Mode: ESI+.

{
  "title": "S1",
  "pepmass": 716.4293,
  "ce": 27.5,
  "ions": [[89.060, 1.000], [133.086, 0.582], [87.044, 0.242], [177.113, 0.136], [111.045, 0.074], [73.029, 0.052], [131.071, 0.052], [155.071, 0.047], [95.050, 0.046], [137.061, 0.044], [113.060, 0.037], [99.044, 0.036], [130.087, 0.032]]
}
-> Likely multiply charged ion. Another ion of the same compound would help confirm this. The spectrum may be mixed. It comes off at 78 s.

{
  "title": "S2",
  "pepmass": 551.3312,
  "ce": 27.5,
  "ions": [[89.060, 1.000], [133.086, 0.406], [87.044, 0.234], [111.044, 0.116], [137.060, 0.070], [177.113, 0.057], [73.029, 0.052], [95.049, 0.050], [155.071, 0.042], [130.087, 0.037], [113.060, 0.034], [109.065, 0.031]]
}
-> Small ions: 89.060 C4H9O2+, 87.044 C4H7O2+, 73.029 C3H5O2+. Commonly read as 89.060 (polyethylene glycol unit), though other structures fit. Candidate ion formulas, none certain: C27H52O9P+ (score 0.09, explains 93%). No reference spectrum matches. The spectrum may be mixed. It comes off at 73 s.

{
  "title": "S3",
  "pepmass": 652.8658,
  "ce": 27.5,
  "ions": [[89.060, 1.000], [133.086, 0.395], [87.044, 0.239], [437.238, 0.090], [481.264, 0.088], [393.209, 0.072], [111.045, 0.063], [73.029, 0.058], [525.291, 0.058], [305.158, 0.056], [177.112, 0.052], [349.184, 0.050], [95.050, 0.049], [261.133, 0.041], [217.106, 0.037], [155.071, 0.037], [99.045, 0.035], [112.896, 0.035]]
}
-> Small ions: 89.060 C4H9O2+, 87.044 C4H7O2+, 73.029 C3H5O2+. Commonly read as 89.060 (polyethylene glycol unit), though other structures fit. No confident formula. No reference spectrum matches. It comes off at 78 s.

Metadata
Acquired on: Thermo Q Exactive Orbitrap
Run type: pooled QC
Sample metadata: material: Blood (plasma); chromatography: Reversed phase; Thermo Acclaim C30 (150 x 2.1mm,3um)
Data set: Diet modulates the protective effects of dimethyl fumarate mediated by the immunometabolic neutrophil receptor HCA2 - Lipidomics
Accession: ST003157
